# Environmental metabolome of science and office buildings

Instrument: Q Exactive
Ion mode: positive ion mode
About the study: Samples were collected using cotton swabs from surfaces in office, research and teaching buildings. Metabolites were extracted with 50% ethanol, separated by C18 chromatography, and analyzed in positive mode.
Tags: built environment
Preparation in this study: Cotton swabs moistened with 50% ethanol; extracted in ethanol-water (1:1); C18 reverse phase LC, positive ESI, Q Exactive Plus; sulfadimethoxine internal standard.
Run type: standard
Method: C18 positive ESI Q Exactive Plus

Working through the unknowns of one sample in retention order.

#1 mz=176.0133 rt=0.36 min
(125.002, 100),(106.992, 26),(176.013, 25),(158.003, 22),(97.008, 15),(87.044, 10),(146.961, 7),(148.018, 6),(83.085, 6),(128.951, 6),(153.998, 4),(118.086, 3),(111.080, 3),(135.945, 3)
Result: Precursor loses H2O to 158.003. Formula: undetermined. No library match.

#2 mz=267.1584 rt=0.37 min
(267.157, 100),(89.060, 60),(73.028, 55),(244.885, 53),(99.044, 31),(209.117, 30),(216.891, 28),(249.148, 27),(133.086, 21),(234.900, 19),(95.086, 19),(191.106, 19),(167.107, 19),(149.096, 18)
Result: Precursor loses H2O to 249.148. By mass alone: 167.107 C10H15O2+, 149.096 C10H13O+, 133.086 C6H13O3+, 99.044 C5H7O2+, 95.086 C7H11+, 89.060 C4H9O2+, 73.028 C3H5O2+. Possible markers: 133.086 (polyethylene glycol unit), 89.060 (polyethylene glycol unit). Formula: undetermined. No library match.

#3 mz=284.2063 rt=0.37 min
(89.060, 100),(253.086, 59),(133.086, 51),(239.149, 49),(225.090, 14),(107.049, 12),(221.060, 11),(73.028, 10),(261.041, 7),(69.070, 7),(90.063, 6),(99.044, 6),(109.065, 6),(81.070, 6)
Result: Ion C12H30NO6+, likely [M+NH4]+ of C12H26O6; structure open. Estimated probability 0.72.
Annotated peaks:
- 69.070 = C5H9+
- 73.028 = C3H5O2+
- 81.070 = C6H9+
- 89.060 = C4H9O2+ (C8H21NO4 lost)
- 99.044 = C5H7O2+ (C7H23NO4 lost)
- 107.049 = C7H7O+ (C5H23NO5 lost)
- 109.065 = C7H9O+ (C5H21NO5 lost)
- 133.086 = C6H13O3+ (C6H17NO3 lost)
- 239.149 = C10H23O6+ (C2H7N lost)

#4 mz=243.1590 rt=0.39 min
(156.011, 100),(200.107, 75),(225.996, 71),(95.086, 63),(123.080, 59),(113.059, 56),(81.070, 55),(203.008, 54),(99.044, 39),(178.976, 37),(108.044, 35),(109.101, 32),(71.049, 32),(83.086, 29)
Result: Best ion formula, uncertain: C13H23O4+. This scan alone may not settle the call. Estimated probability 0.85.
Annotated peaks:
- 71.049 = C4H7O+ (C9H16O3 lost)
- 81.070 = C6H9+ (C7H14O4 lost)
- 83.086 = C6H11+ (C7H12O4 lost)
- 95.086 = C7H11+ (C6H12O4 lost)
- 99.044 = C5H7O2+ (C8H16O2 lost)
- 109.101 = C8H13+ (C5H10O4 lost)
- 113.059 = C6H9O2+ (C7H14O2 lost)
- 123.080 = C8H11O+ (C5H12O3 lost)

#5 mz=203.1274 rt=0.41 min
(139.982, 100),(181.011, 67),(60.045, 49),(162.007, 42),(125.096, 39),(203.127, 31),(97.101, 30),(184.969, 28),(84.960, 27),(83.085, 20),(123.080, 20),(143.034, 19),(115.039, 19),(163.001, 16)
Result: Ion C10H19O4+, likely [M+H]+ of C10H18O4; structure open.

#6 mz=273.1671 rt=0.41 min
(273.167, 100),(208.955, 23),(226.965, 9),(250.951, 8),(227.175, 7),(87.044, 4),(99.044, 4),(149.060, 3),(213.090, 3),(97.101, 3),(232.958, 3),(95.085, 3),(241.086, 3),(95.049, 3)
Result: By mass alone: 97.101 C7H13+, 95.085 C7H11+. Formula: undetermined. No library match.

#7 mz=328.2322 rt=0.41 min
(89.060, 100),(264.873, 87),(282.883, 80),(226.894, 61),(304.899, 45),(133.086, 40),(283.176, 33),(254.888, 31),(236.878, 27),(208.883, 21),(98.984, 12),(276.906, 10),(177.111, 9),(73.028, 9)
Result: Best ion formula, uncertain: C14H34NO7+. Much of the strong signal is not assigned to this ion.

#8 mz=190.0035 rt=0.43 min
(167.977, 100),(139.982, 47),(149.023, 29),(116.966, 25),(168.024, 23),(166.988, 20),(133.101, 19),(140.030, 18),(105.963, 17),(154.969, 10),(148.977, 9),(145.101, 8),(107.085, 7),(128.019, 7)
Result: Formula: undetermined. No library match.

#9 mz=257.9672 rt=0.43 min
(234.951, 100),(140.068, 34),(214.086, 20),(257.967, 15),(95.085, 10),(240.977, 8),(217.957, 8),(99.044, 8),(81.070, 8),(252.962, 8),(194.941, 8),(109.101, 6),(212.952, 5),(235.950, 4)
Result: Likely inorganic or metal-containing ion. This scan alone may not settle the call. Estimated probability 0.78.

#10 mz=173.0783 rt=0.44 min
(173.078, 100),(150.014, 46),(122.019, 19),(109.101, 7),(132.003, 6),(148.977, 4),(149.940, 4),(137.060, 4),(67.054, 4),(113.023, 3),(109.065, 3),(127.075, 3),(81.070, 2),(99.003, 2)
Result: The ion is C6H14NaO4+. Another ion of the same compound would help confirm this.

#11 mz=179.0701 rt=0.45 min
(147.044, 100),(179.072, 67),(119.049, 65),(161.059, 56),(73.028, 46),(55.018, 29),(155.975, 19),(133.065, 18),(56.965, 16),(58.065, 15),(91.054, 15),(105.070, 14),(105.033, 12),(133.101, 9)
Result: Precursor loses H2O to 161.059, CH4O to 147.044, CH2O2 to 133.065, C2H4O2 to 119.049. By mass alone: 105.070 C8H9+, 91.054 C7H7+, 73.028 C3H5O2+, 58.065 C3H8N+, 55.018 C3H3O+. Formula: undetermined. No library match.

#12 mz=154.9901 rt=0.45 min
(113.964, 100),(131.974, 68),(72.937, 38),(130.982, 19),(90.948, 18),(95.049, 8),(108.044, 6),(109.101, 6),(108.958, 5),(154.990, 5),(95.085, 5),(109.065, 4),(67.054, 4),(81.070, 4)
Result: Likely inorganic or metal-containing ion. Estimated probability 0.80.

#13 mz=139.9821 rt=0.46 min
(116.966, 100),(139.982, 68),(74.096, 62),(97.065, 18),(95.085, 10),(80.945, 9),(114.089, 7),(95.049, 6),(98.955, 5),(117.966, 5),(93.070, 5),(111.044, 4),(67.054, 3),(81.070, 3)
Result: Likely inorganic or metal-containing ion. This scan alone may not settle the call. Estimated probability 0.78.

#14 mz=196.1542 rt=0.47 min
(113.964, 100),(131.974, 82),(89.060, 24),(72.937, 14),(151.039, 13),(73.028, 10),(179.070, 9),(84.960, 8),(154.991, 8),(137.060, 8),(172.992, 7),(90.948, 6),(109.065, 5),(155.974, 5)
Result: The ion is C8H22NO4+. This scan alone may not settle the call. Much of the strong signal is not assigned to this ion.

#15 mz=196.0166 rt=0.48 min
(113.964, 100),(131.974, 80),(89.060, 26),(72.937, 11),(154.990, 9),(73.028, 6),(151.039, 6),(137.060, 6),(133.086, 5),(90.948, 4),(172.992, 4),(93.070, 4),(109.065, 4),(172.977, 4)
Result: Reads as iron adduct ion (FeC6H10N3O+). Estimated probability 0.73.

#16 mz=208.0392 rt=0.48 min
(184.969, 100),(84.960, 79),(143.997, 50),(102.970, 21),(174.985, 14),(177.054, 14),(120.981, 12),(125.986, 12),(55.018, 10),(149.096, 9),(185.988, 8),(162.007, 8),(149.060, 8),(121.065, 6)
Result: Reads as calcium adduct ion (CaC7H10N3O2+). This scan alone may not settle the call. Estimated probability 0.79.

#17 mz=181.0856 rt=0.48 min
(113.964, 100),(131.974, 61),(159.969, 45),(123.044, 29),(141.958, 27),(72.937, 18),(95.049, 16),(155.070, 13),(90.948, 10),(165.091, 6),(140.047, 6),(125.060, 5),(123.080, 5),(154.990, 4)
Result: The ion is C10H13O3+. Much of the strong signal is not assigned to this ion.

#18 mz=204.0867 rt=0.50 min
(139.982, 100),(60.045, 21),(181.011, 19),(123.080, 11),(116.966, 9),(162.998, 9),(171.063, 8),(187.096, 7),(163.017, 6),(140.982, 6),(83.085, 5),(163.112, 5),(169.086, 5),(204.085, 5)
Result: The ion is C8H14NO5+. This scan alone may not settle the call. Much of the strong signal is not assigned to this ion.

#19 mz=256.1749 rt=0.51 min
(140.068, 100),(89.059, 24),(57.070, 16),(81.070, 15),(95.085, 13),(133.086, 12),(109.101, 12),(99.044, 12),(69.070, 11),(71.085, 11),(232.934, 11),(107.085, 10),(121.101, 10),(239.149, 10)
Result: Ion C10H26NO6+, likely [M+NH4]+ of C10H22O6; structure open. Estimated probability 0.97.
Candidates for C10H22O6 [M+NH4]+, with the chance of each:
- pentaethylene glycol, OCCOCCOCCOCCOCCO 0.10
- something else 0.90
Annotated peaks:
- 57.070 = C4H9+ (C6H17NO6 lost)
- 69.070 = C5H9+ (C5H17NO6 lost)
- 71.085 = C5H11+ (C5H15NO6 lost)
- 81.070 = C6H9+ (C4H17NO6 lost)
- 89.059 = C4H9O2+ (C6H17NO4 lost)
- 95.085 = C7H11+ (C3H15NO6 lost)
- 99.044 = C5H7O2+ (C5H19NO4 lost)
- 107.085 = C8H11+ (C2H15NO6 lost)
- 109.101 = C8H13+ (C2H13NO6 lost)
- 121.101 = C9H13+ (CH13NO6 lost)
- 133.086 = C6H13O3+ (C4H13NO3 lost)
- 239.149 = C10H23O6+ (NH3 lost)

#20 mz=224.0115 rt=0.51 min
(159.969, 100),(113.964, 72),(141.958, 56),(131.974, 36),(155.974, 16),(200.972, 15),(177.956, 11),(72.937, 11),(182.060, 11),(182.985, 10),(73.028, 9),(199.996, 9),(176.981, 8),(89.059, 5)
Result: Likely inorganic or metal-containing ion. Estimated probability 0.80.

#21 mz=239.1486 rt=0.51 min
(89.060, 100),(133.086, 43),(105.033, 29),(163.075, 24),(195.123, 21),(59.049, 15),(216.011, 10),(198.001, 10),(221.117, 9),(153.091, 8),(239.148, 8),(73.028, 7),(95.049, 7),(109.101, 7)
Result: [M+H]+ of C10H22O6; probably pentaethylene glycol, OCCOCCOCCOCCOCCO or a near isomer. Likely class: Organooxygen compounds. Estimated probability 0.71.
Candidates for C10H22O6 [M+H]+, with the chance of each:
- pentaethylene glycol, OCCOCCOCCOCCOCCO 0.39
- something else 0.61
Annotated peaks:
- 59.049 = C3H7O+ (C7H16O5 lost)
- 73.028 = C3H5O2+ (C7H18O4 lost)
- 89.060 = C4H9O2+ (C6H14O4 lost)
- 95.049 = C6H7O+ (C4H16O5 lost)
- 105.033 = C7H5O+ (C3H18O5 lost)
- 109.101 = C8H13+ (C2H10O6 lost)
- 133.086 = C6H13O3+ (C4H10O3 lost)
- 153.091 = C9H13O2+ (CH10O4 lost)
- 195.123 = C8H19O5+ (C2H4O lost)
- 239.148 = C10H23O6+ precursor

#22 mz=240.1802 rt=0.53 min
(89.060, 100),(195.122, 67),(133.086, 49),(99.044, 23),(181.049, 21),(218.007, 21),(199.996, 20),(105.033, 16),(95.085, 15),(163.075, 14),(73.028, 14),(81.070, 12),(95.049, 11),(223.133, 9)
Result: [M+NH4]+ of C10H22O5, probably 3,6,9,12-Tetraoxatetradecan-1-ol, CCOCCOCCOCCOCCO. Likely class: Organooxygen compounds. This scan alone may not settle the call. Estimated probability 0.72.
Candidates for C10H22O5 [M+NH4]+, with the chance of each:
- 3,6,9,12-Tetraoxatetradecan-1-ol, CCOCCOCCOCCOCCO 0.72
- something else 0.28
Annotated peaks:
- 73.028 = C3H5O2+ (C7H21NO3 lost)
- 81.070 = C6H9+ (C4H17NO5 lost)
- 89.060 = C4H9O2+ (C6H17NO3 lost)
- 95.049 = C6H7O+ (C4H19NO4 lost)
- 95.085 = C7H11+ (C3H15NO5 lost)
- 99.044 = C5H7O2+ (C5H19NO3 lost)
- 195.122 = C8H19O5+ (C2H7N lost)

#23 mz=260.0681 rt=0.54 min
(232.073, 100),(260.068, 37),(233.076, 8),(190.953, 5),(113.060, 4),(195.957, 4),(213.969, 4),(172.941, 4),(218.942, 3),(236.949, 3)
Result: Best ion formula, uncertain: C12H15KNO3+. Another ion of the same compound would help confirm this. Estimated probability 0.68.
Annotated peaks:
- 113.060 = C6H9O2+ (C6H6KNO lost)
- 232.073 = C11H15KNO2+ (CO lost)
- 260.068 = C12H15KNO3+ precursor

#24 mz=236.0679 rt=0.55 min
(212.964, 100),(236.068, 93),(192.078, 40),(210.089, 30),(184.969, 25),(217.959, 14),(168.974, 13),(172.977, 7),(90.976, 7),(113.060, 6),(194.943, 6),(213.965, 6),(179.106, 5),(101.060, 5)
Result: Best ion formula, uncertain: C10H15KNO3+. Another ion of the same compound would help confirm this.

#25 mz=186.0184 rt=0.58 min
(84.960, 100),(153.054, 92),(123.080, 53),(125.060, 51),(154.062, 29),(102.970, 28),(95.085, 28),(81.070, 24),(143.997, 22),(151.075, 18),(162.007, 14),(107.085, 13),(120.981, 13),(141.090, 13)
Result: Formula: undetermined. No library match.

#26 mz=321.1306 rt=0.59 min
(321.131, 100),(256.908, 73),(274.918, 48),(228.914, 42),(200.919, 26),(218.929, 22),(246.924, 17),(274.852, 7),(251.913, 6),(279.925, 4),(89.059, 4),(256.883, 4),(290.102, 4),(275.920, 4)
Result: Best ion formula, uncertain: C15H22NaO6+. This scan alone may not settle the call. Much of the strong signal is not assigned to this ion.

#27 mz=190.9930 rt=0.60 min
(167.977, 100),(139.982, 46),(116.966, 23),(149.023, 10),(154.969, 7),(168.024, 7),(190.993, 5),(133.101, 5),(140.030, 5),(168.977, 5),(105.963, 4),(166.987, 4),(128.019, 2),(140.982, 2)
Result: Likely inorganic or metal-containing ion. Estimated probability 0.80.

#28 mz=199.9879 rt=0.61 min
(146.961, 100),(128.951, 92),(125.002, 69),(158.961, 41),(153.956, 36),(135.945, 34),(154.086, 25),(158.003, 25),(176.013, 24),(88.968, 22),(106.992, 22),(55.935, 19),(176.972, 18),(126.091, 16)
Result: Reads as iron adduct ion (FeC5H8N2O3+). Estimated probability 0.95.

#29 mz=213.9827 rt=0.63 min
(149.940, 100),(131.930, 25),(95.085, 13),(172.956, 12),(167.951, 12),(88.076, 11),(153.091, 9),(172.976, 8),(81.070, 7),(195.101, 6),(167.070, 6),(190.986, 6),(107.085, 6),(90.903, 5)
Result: Likely inorganic or metal-containing ion. This scan alone may not settle the call. Estimated probability 0.78.
